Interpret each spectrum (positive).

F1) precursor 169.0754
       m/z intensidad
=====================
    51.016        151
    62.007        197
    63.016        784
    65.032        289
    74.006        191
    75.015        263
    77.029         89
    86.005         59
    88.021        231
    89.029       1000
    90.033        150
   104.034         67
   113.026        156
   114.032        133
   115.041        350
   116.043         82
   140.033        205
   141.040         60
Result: Composition C11H9N2+; not identified further. This scan alone may not settle the call. Much of the strong signal is not assigned to this ion. Observed at 62 s.

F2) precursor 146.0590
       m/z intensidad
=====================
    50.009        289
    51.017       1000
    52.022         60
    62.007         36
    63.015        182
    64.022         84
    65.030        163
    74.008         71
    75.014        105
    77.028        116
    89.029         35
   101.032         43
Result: Composition C9H8NO+; not identified further. Much of the strong signal is not assigned to this ion. Observed at 62 s.

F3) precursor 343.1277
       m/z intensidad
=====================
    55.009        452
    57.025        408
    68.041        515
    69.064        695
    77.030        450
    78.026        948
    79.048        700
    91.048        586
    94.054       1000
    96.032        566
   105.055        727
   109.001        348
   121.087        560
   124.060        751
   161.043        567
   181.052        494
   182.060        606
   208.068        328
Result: Best ion formula, uncertain: C16H20N2NaO5+. This ion alone may not settle the call. Much of the strong signal is not assigned to this ion. Observed at 63 s.

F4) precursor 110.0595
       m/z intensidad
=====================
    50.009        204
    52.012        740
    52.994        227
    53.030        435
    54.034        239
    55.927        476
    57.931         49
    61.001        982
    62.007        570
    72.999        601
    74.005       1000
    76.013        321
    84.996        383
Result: C6H8NO+; most likely C6H7NO as [M+H]+. No structure assigned. Much of the strong signal is not assigned to this ion. Observed at 64 s.

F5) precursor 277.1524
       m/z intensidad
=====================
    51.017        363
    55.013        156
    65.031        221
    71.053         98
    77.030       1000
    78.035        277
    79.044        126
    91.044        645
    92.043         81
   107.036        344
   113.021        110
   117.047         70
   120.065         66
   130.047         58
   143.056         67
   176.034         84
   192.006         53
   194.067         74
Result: Best ion formula, uncertain: C15H21N2O3+. This scan alone may not settle the call. Much of the strong signal is not assigned to this ion. Observed at 64 s.

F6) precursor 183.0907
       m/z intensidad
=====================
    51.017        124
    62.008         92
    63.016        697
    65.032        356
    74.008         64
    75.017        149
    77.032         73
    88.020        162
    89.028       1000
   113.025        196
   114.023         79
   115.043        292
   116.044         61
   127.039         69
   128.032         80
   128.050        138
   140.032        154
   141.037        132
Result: Best ion formula, uncertain: C12H11N2+. This scan alone may not settle the call. Much of the strong signal is not assigned to this ion. Observed at 67 s.

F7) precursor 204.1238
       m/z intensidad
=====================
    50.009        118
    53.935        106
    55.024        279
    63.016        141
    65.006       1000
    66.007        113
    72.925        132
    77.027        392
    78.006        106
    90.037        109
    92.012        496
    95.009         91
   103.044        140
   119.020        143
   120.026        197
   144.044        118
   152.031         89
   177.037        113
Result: Best ion formula, uncertain: C10H14N5+. This scan alone may not settle the call. Much of the strong signal is not assigned to this ion. Observed at 67 s.

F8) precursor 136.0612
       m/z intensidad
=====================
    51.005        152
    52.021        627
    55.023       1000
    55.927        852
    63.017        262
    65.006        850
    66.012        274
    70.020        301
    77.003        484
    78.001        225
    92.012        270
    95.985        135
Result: Best ion formula, uncertain: C5H6N5+. Much of the strong signal is not assigned to this ion. Observed at 68 s.

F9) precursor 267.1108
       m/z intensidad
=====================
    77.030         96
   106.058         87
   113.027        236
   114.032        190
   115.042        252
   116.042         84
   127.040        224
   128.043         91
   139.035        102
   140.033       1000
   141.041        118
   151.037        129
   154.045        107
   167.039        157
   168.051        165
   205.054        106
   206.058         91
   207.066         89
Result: [M+Na]+ of C14H16N2O2; a weak lead is cyclo(L-Phe-D-Pro), O=C1NC(Cc2ccccc2)C(=O)N2CCCC12 or something close to it. This ion alone may not settle the call. Estimated probability 0.60. Observed at 70 s.
Assigned peaks: 114.032: C6H5NNa+; 141.041: C7H6N2Na+; 206.058: C12H9NNaO+

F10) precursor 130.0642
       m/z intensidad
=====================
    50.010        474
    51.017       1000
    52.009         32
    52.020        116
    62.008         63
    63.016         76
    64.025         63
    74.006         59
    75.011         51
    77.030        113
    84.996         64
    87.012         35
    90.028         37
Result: Best ion formula, uncertain: C9H8N+. Much of the strong signal is not assigned to this ion. Observed at 72 s.

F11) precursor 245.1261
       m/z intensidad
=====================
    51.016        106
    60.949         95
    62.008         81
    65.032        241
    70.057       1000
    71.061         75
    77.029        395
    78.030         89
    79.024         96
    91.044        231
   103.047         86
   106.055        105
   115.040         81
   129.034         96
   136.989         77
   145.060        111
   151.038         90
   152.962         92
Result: Best ion formula, uncertain: C14H17N2O2+. This scan alone may not settle the call. Much of the strong signal is not assigned to this ion. Observed at 72 s.

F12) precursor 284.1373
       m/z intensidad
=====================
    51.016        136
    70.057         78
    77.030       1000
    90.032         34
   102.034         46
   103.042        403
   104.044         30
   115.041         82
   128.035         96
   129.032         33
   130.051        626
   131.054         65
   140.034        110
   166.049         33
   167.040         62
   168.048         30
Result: Composition C16H18N3O2+; not identified further. This scan alone may not settle the call. Much of the strong signal is not assigned to this ion. Observed at 73 s.

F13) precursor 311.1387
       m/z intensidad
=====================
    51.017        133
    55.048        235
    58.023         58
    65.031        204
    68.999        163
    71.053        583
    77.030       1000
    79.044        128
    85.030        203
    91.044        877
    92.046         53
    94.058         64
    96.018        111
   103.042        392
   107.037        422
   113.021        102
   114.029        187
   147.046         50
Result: Composition C18H19N2O3+; not identified further. This scan alone may not settle the call. Much of the strong signal is not assigned to this ion. Observed at 73 s.

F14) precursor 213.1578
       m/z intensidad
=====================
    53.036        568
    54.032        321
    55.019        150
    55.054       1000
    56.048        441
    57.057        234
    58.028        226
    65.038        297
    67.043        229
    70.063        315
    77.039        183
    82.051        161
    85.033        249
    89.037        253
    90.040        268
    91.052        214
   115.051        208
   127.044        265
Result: Composition C11H21N2O2+; not identified further. This scan alone may not settle the call. Estimated probability 0.97. Observed at 76 s.
Assigned peaks: 54.032: C3H4N+; 55.054: C4H7+; 56.048: C3H6N+; 58.028: C2H4NO+; 65.038: C5H5+; 77.039: C6H5+; 89.037: C7H5+; 115.051: C4H7N2O2+

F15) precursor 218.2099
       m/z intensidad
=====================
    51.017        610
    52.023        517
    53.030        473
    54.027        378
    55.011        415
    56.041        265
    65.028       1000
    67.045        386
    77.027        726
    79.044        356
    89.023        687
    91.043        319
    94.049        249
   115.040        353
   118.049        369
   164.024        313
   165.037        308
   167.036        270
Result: Best ion formula, uncertain: C12H28NO2+. This scan alone may not settle the call. Much of the strong signal is not assigned to this ion. Observed at 81 s.

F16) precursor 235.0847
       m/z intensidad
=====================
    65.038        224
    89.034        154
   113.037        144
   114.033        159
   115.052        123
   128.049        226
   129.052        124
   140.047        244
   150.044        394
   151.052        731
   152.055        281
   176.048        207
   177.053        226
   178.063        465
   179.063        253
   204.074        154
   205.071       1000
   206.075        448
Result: Composition C15H11N2O+; not identified further. This scan alone may not settle the call. Much of the strong signal is not assigned to this ion. Observed at 83 s.

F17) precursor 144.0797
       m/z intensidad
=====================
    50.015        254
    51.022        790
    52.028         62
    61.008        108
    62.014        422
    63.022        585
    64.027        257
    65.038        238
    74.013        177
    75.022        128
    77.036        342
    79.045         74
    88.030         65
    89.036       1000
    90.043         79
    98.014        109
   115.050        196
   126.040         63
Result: Composition C10H10N+; not identified further. Likely class: Quinolines and derivatives. Estimated probability 1.00. Observed at 84 s.
Assigned peaks: 51.022: C4H3+; 63.022: C5H3+; 65.038: C5H5+

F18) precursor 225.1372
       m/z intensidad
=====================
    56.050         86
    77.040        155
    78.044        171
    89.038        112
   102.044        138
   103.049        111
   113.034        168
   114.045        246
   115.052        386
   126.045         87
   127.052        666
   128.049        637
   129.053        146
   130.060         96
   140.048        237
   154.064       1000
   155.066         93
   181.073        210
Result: C15H17N2+; most likely C15H16N2 as [M+H]+. No structure assigned. This scan alone may not settle the call. Estimated probability 0.81. Observed at 85 s.
Chance of each structure for C15H16N2 [M+H]+: 1-butyl-9H-pyrido[3,4-b]indole, CCCCc1nccc2c1[nH]c1ccccc12: 0.16; Marinoquinoline B, CC(C)Cc1nc2ccccc2c2cc[nH]c12: 0.08; 1-(2-methylpropyl)-9H-pyrido[3,4-b]indole, CC(C)Cc1nccc2c1[nH]c1ccccc12: 0.04; not listed: 0.72
Assigned peaks: 56.050: C3H6N+; 77.040: C6H5+; 89.038: C7H5+; 128.049: C9H6N+; 140.048: C10H6N+; 154.064: C11H8N+

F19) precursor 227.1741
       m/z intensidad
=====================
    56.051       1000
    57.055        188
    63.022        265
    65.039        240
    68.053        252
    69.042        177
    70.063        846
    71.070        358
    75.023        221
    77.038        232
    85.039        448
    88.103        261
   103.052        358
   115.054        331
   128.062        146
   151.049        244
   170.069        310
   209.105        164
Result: Best ion formula, uncertain: C12H23N2O2+. This scan alone may not settle the call. Much of the strong signal is not assigned to this ion. Observed at 85 s.

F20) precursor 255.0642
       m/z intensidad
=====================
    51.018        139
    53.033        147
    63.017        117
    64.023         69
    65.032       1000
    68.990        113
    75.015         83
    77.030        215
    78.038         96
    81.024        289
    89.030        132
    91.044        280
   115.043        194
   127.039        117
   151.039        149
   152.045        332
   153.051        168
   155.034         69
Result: Composition C15H11O4+; not identified further. This scan alone may not settle the call. Much of the strong signal is not assigned to this ion. Observed at 86 s.

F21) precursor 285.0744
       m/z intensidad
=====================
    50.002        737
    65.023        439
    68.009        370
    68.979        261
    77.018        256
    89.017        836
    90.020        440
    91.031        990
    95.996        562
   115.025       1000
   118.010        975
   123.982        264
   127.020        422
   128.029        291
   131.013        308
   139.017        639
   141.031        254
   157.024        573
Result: Composition C16H13O5+; not identified further. This scan alone may not settle the call. Much of the strong signal is not assigned to this ion. Observed at 88 s.

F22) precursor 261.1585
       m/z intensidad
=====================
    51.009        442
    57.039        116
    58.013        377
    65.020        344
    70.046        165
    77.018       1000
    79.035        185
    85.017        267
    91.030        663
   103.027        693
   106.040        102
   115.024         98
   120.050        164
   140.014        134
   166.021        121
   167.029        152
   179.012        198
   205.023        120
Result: Best ion formula, uncertain: C15H21N2O2+. This scan alone may not settle the call. Much of the strong signal is not assigned to this ion. Observed at 88 s.

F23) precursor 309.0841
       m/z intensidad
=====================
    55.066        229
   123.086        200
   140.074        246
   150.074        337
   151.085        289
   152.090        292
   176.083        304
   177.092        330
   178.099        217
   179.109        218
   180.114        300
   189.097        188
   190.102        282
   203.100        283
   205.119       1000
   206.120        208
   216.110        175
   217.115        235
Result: Composition C17H13N2O4+; not identified further. This scan alone may not settle the call. Much of the strong signal is not assigned to this ion. Observed at 93 s.

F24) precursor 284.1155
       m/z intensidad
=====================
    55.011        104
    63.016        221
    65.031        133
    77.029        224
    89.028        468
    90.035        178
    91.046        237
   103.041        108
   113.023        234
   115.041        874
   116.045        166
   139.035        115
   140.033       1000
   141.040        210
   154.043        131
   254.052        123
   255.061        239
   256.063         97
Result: Composition C19H14N3+; not identified further. This scan alone may not settle the call. Much of the strong signal is not assigned to this ion. Observed at 94 s.

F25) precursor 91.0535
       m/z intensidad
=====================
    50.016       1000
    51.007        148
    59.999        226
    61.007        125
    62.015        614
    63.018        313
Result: Best ion formula, uncertain: C7H7+. Estimated probability 0.83. Observed at 97 s.

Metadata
Organism: Antarctic bacteria
Mass spectrometer: Agilent QTOF
Sample: medium: IMA; treatment: sodium nitroprusside (SNP)
Data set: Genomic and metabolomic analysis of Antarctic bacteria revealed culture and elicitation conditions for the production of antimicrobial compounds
Tags: Metabolome, Antarctic, Bacteria
